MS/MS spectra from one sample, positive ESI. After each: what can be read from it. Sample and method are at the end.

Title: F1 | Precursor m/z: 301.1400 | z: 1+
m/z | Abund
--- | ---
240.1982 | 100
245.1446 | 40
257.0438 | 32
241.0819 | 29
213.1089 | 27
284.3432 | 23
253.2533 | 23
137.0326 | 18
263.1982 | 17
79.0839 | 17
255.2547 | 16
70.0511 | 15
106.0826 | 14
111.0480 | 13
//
Tentative composition C16H22NaO4+. A better scan would help confirm this. tR 26.1 min.

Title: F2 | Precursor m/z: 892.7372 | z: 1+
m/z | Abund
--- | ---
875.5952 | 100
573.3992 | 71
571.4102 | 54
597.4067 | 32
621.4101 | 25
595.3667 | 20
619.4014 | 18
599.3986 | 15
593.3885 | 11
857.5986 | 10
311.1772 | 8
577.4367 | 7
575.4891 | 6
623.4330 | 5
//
The ion is C57H98NO6+. A better scan would help confirm this. Some main peaks are unassigned, so the spectrum may be mixed. tR 26.2 min.

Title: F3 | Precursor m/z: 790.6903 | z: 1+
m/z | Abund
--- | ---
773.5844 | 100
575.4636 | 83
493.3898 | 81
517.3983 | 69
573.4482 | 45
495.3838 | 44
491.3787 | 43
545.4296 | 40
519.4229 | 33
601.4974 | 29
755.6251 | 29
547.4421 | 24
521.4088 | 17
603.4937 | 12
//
Tentative composition C49H92NO6+. Some main peaks are unassigned, so the spectrum may be mixed. tR 26.1 min.

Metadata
MS platform: LTQ Velos ETD
Method: LC-MS/MS lipidomics, positive mode
Run type: pooled QC
Dataset: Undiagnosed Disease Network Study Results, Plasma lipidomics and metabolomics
